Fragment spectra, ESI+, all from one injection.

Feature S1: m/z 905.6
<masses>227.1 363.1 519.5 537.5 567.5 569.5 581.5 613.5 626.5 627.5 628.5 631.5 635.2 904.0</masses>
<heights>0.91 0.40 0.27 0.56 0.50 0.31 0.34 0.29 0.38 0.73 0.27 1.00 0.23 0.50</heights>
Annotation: Tentative composition C55H75N4O7+. The selected precursor is its M+2 isotope peak. Estimated probability 0.53. RT 705 s.

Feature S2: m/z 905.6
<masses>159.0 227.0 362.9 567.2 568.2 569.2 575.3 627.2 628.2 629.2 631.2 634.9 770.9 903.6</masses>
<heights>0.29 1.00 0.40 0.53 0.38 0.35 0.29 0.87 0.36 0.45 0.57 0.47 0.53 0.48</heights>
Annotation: Tentative composition C55H75N4O7+. The selected precursor is its M+2 isotope peak. RT 749 s.

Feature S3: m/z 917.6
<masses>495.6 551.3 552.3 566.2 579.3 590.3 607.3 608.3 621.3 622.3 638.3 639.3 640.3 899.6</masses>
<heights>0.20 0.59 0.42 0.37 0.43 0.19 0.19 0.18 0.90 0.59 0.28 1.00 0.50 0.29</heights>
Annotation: Tentative composition C56H85O10+. A better scan would help confirm this. RT 648 s.

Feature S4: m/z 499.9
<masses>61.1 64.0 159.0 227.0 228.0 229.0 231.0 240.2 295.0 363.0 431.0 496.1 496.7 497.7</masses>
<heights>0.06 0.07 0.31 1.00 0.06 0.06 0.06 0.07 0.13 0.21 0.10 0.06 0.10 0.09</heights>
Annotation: Reads as inorganic or metal-containing ion. A better scan would help confirm this. Estimated probability 0.67. RT 731 s.

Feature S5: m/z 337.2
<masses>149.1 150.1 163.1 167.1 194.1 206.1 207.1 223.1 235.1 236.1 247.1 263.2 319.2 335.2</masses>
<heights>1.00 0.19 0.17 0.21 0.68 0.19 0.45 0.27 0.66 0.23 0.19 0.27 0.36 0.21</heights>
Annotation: Tentative composition C22H34NaO+. Another ion of the same compound would help confirm this. RT 388 s.

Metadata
Species: Cyanobacteria
MS platform: maXis
Preparation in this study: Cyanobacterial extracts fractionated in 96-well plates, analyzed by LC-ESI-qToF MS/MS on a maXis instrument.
Run details: method: LC-ESI-qToF MS/MS, maXis
Project: Cyanobacteria
